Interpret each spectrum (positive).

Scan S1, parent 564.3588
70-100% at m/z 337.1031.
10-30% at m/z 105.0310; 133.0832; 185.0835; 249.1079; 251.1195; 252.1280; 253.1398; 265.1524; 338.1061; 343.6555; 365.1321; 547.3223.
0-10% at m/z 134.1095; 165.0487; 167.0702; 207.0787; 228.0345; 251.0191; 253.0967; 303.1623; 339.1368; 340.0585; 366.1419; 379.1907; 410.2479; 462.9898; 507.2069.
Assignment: Tentative composition C24H54NO13+. A better scan would help confirm this. Much of the strong signal is not assigned to this ion. It comes off at 3.3 min.

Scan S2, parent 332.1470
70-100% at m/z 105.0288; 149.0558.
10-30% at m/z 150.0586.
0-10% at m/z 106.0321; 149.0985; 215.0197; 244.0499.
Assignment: Ion formula C18H22NO5+; adduct and structure open. A better scan would help confirm this. Much of the strong signal is not assigned to this ion. It comes off at 3.2 min.

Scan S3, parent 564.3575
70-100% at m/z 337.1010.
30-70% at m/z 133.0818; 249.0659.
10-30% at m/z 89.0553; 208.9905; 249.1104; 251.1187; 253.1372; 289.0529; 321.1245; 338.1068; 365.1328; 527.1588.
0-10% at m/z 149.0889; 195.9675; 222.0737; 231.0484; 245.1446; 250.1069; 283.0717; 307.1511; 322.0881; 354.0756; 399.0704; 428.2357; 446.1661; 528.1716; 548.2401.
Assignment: Ion formula C24H54NO13+; adduct and structure open. A better scan would help confirm this. It comes off at 3.4 min.

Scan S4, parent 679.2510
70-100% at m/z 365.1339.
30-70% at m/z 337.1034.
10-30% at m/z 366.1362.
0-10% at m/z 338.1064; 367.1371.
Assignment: Tentative formulas, best first: C26H44N2NaO17+, score 0.11. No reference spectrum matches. It comes off at 0.1 min.

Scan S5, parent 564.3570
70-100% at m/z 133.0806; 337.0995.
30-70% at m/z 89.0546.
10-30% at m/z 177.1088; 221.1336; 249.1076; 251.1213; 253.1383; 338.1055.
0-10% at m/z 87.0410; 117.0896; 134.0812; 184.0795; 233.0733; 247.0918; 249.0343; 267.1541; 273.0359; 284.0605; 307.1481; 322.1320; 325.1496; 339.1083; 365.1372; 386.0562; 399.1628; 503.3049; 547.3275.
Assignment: Ion formula C24H54NO13+; adduct and structure open. A better scan would help confirm this. Much of the strong signal is not assigned to this ion. It comes off at 3.5 min.

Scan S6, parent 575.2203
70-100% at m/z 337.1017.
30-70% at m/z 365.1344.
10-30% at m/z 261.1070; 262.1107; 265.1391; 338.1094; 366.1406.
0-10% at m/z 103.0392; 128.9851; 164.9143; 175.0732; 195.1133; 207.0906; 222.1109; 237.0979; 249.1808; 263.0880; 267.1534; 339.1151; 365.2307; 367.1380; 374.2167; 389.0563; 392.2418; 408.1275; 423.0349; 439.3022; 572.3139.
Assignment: Tentative formulas, best first: C28H35N2O11+, score 0.10. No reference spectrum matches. It comes off at 3.4 min.

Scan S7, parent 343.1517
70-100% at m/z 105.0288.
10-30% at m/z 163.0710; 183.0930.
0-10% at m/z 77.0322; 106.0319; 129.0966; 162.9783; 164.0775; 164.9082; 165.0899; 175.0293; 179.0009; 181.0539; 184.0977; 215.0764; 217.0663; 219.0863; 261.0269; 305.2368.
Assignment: Ion formula C20H23O5+; adduct and structure open. Much of the strong signal is not assigned to this ion. It comes off at 2.2 min.

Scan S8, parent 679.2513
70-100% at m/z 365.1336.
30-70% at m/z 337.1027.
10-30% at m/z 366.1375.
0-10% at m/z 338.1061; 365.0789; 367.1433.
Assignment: Tentative formulas, best first: C28H43N2O17+, score 0.11; C26H44N2NaO17+, score 0.09. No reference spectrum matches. It comes off at 0.1 min.

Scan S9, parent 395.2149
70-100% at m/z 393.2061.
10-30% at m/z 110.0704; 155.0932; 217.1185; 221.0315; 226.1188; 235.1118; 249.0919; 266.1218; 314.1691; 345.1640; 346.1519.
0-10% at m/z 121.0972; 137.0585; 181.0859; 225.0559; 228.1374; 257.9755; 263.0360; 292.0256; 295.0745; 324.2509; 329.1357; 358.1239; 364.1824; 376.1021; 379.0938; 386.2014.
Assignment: Low-mass fragments fit 110.0704 C5H8N3+. No formula scored well. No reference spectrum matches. It comes off at 2.9 min.

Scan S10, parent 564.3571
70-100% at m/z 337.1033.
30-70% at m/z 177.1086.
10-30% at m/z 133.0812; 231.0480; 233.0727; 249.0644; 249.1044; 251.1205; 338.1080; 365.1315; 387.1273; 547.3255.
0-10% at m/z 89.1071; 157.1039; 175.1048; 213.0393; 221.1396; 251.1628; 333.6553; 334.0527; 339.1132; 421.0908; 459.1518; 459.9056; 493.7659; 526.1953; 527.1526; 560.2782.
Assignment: Ion formula C24H54NO13+; adduct and structure open. A better scan would help confirm this. Much of the strong signal is not assigned to this ion. It comes off at 3.4 min.

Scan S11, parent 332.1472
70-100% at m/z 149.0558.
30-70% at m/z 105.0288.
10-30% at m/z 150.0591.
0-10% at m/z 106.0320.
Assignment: Tentative composition C18H22NO5+. A better scan would help confirm this. Much of the strong signal is not assigned to this ion. It comes off at 1.1 min.

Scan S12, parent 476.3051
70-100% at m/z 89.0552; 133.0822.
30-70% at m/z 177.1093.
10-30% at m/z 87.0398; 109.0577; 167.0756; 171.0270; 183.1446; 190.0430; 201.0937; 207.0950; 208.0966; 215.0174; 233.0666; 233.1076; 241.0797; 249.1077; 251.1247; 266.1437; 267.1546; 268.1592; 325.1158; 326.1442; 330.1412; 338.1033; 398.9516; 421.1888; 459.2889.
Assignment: Tentative composition C20H46NO11+. A better scan would help confirm this. Much of the strong signal is not assigned to this ion. It comes off at 3.3 min.

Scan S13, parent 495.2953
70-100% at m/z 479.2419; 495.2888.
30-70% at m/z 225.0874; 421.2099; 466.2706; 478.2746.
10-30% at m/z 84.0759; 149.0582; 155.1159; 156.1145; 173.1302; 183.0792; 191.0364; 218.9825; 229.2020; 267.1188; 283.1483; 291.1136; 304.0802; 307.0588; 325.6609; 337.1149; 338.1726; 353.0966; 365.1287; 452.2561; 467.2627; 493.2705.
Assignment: Precursor loses C2H4 to 467.2627. No formula scored well. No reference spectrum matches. It comes off at 3.2 min.

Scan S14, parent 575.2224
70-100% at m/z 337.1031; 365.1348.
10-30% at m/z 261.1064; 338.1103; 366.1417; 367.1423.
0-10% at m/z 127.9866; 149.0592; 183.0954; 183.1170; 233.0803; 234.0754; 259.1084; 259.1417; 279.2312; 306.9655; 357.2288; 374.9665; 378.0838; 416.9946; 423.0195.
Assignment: Likely formula C31H36O9 ([M+Na]+, ion C31H36NaO9+). Confidence 0.78. It comes off at 2.3 min.
Annotated peaks: 149.0592: C9H9O2+ | 183.1170: C14H15+ | 233.0803: C13H13O4+ | 259.1084: C17H16NaO+ | 337.1031: C18H18NaO5+ | 338.1103: C18H19NaO5+• | 365.1348: C20H22NaO5+ | 366.1417: C20H23NaO5+•

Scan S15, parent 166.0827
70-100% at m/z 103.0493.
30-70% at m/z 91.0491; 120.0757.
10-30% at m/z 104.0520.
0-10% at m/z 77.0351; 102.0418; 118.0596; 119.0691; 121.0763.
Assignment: Low-mass fragments fit 119.0691 C5H11O3+, 103.0493 C3H7N2O2+. No formula scored well. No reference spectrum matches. It comes off at 0.3 min.

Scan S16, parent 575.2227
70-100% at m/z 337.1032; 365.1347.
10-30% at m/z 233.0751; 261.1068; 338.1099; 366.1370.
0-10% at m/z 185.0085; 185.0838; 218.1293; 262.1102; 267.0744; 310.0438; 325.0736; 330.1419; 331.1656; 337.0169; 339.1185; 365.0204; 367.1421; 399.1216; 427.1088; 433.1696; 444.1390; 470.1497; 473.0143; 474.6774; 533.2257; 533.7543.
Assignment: Tentative formulas, best first: C28H35N2O11+, score 0.11. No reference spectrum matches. It comes off at 2.8 min.

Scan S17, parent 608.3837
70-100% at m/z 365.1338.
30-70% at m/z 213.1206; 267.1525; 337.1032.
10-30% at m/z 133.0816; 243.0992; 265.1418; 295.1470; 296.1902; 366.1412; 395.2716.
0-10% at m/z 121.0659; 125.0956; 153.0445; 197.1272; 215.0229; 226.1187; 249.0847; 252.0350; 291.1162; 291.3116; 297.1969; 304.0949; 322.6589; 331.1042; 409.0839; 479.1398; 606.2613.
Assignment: Ion formula C26H58NO14+; adduct and structure open. A better scan would help confirm this. Much of the strong signal is not assigned to this ion. It comes off at 3.4 min.

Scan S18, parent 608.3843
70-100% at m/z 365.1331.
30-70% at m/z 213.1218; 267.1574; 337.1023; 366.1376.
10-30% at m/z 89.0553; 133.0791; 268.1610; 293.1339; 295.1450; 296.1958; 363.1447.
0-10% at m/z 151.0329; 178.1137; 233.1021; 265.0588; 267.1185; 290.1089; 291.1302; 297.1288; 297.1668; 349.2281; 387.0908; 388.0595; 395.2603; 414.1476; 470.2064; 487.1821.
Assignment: Tentative composition C26H58NO14+. A better scan would help confirm this. Much of the strong signal is not assigned to this ion. It comes off at 3.4 min.

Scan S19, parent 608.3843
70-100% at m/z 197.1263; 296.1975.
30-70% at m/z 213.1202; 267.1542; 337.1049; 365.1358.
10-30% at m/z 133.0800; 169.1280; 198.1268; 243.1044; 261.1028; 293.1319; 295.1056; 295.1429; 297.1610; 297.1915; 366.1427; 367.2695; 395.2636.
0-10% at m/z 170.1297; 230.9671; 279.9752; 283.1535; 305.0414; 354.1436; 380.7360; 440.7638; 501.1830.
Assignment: Likely formula C30H50N6O7 ([M+H]+, ion C30H51N6O7+). The selected precursor is its M+1 isotope peak. Confidence 0.79. It comes off at 3.3 min.

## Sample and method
Sample origin: Homo sapiens
MS platform: maXis
Study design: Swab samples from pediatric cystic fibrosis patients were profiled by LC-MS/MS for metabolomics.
Method: maXis LC-MS/MS
Clinical group: pediatric cystic fibrosis
Study: Pediatric CF samples
